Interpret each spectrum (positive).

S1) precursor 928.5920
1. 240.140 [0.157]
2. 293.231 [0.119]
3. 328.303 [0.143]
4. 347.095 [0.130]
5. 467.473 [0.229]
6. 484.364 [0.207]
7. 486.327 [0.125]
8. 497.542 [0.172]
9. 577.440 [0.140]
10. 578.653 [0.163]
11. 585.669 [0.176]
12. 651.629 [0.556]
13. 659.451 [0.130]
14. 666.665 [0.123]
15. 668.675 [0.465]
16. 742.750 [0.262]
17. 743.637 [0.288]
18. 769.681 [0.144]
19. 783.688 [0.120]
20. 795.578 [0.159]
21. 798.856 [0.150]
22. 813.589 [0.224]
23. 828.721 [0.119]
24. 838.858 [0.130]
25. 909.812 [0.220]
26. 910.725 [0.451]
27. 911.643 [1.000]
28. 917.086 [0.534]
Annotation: Tentative composition C49H87NO13P+. Eluted at 2927 s.

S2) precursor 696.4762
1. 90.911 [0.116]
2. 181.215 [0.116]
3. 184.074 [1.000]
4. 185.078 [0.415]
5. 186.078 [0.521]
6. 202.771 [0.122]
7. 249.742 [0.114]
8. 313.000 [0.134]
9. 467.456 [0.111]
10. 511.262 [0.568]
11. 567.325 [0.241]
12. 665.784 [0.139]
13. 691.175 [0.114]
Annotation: Tentative composition C42H67NO5P+. A better scan would help confirm this. Eluted at 2928 s.

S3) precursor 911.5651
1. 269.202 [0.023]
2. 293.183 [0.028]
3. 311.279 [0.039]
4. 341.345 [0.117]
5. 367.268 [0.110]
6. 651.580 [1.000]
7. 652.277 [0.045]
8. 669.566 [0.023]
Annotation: The ion is C49H84O13P+. A better scan would help confirm this. Eluted at 2930 s.

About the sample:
Source: Homo sapiens
Acquired on: LTQ Orbitrap Velos
Preparation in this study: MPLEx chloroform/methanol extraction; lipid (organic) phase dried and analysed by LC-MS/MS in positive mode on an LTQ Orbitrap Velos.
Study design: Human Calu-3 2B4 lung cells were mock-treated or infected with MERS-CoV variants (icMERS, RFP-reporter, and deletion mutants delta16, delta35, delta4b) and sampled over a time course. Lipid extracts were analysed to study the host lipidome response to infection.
Treatment: mock infection
Method: lipidomics, positive mode
Time: 12 hours
Material: Calu-3 2B4 cells
Title: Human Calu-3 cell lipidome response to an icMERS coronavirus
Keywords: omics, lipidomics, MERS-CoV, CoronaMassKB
